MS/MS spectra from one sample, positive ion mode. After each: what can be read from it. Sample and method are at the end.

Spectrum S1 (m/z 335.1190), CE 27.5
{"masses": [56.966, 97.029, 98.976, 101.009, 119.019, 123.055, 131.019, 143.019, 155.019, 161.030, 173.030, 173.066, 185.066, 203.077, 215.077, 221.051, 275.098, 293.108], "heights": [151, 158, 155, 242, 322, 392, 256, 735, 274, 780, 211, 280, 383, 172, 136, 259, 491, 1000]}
Neutral losses: C2H2O to 293.108, C2H4O2 to 275.098, C5H8O4 to 203.077, C6H10O5 to 173.066. Fragments with one fitting formula: 123.055 C6H7N2O+, 97.029 C5H5O2+. Formula: undetermined. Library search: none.

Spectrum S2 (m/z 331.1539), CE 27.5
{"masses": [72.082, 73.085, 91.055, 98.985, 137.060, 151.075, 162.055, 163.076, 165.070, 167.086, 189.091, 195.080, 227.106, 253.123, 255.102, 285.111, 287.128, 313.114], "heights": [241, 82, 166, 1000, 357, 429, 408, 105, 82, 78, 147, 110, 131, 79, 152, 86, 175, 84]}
Likely formula C19H22O5 ([M+H]+, ion C19H23O5+). (p = 0.83).
Fragment ions: 287.128: C17H19O4+ loss of C2H4O | 255.102: C16H15O3+ loss of C3H8O2 | 253.123: C17H17O2+ loss of C2H6O3 | 227.106: C15H15O2+ | 195.080: C14H11O+ | 189.091: C12H13O2+ | 167.086: C13H11+ | 165.070: C13H9+ | 163.076: C10H11O2+ | 151.075: C9H11O2+ | 137.060: C8H9O2+ | 91.055: C7H7+

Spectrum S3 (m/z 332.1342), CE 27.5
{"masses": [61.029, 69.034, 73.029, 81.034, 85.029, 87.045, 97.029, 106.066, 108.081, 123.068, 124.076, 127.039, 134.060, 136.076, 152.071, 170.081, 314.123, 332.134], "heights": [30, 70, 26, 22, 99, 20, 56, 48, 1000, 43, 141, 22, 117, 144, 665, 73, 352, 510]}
Tentatively Pyridoxine + O-Hex, Cc1ncc(COC2OC(CO)C(O)C(O)C2O)c(CO)c1O or a related isomer (C14H21NO8, [M+H]+). Class: Pyridines and derivatives. (p = 0.68).
Fragment ions: 332.134: C14H22NO8+ precursor | 314.123: C14H20NO7+ loss of H2O | 170.081: C8H12NO3+ | 152.071: C8H10NO2+ | 136.076: C8H10NO+ | 134.060: C8H8NO+ | 124.076: C7H10NO+ | 108.081: C7H10N+ | 106.066: C7H8N+ | 97.029: C5H5O2+ | 85.029: C4H5O2+ | 69.034: C4H5O+
Possible structures for C14H21NO8 [M+H]+ (probability): Pyridoxine + O-Hex, Cc1ncc(COC2OC(CO)C(O)C(O)C2O)c(CO)c1O 24% | Cc1ncc(COCC2OC(O)C(O)C(O)C2O)c(CO)c1O 6% | Cc1ncc(COC2(CO)OC(CO)C(O)C2O)c(CO)c1O 4% | something else 66%

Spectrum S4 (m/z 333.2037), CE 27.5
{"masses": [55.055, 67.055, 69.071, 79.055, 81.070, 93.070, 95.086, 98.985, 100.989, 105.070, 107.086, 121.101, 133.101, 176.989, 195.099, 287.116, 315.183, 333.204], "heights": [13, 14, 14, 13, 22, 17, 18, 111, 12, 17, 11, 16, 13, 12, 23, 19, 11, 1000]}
Likely formula C18H30O4 ([M+Na]+, ion C18H30NaO4+). (p = 0.88).
Fragment ions: 333.204: C18H30NaO4+ precursor | 195.099: C9H16NaO3+ | 133.101: C10H13+ | 121.101: C9H13+ | 107.086: C8H11+ | 105.070: C8H9+ | 95.086: C7H11+ | 93.070: C7H9+ | 81.070: C6H9+ | 79.055: C6H7+ | 69.071: C5H9+ | 67.055: C5H7+ | 55.055: C4H7+

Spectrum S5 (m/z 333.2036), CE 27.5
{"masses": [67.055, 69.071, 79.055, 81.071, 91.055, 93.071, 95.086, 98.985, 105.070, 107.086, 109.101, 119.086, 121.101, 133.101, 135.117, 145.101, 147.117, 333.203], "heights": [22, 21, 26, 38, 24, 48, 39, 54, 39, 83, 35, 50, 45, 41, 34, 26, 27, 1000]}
Likely formula C18H30O4 ([M+Na]+, ion C18H30NaO4+). (p = 0.87).
Fragment ions: 333.203: C18H30NaO4+ precursor | 147.117: C11H15+ | 145.101: C11H13+ | 135.117: C10H15+ | 133.101: C10H13+ | 121.101: C9H13+ | 119.086: C9H11+ | 109.101: C8H13+ | 107.086: C8H11+ | 105.070: C8H9+ | 95.086: C7H11+ | 93.071: C7H9+ | 91.055: C7H7+ | 81.071: C6H9+ | 79.055: C6H7+ | 69.071: C5H9+ | 67.055: C5H7+

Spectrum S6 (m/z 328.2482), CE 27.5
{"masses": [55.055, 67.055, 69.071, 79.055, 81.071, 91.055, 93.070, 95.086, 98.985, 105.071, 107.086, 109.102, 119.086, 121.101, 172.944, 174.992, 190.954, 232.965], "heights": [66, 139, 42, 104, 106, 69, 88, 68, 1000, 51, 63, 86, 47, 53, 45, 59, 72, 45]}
Likely formula C18H30O4 ([M+NH4]+, ion C18H34NO4+). Much of the strong signal is not assigned to this ion.

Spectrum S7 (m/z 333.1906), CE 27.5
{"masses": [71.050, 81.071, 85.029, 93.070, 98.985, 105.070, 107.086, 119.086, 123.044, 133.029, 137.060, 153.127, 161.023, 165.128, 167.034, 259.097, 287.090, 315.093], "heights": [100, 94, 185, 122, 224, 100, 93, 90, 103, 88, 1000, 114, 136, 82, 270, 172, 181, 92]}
Best ion formula, uncertain: C16H29O7+. (p = 0.82).
Fragment ions: 167.034: C8H7O4+ | 165.128: C11H17O+ | 161.023: C9H5O3+ | 153.127: C10H17O+ | 137.060: C8H9O2+ | 133.029: C8H5O2+ | 123.044: C7H7O2+ | 119.086: C9H11+ | 107.086: C8H11+ | 105.070: C8H9+ | 93.070: C7H9+ | 85.029: C4H5O2+ | 81.071: C6H9+ | 71.050: C4H7O+

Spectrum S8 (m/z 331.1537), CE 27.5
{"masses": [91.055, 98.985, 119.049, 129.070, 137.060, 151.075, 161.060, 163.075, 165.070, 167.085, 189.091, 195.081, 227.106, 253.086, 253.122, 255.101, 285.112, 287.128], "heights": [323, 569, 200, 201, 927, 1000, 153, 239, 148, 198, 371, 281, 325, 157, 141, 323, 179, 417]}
Likely formula C19H22O5 ([M+H]+, ion C19H23O5+). (p = 0.86).
Fragment ions: 287.128: C17H19O4+ loss of C2H4O | 285.112: C17H17O4+ loss of C2H6O | 255.101: C16H15O3+ loss of C3H8O2 | 253.122: C17H17O2+ loss of C2H6O3 | 253.086: C16H13O3+ loss of C3H10O2 | 227.106: C15H15O2+ | 195.081: C14H11O+ | 189.091: C12H13O2+ | 167.085: C13H11+ | 165.070: C13H9+ | 163.075: C10H11O2+ | 161.060: C10H9O2+ | 151.075: C9H11O2+ | 137.060: C8H9O2+ | 129.070: C10H9+ | 119.049: C8H7O+ | 91.055: C7H7+

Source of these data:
Species named by the depositors: Ilex latifolia
Acquired on: Q Exactive
Data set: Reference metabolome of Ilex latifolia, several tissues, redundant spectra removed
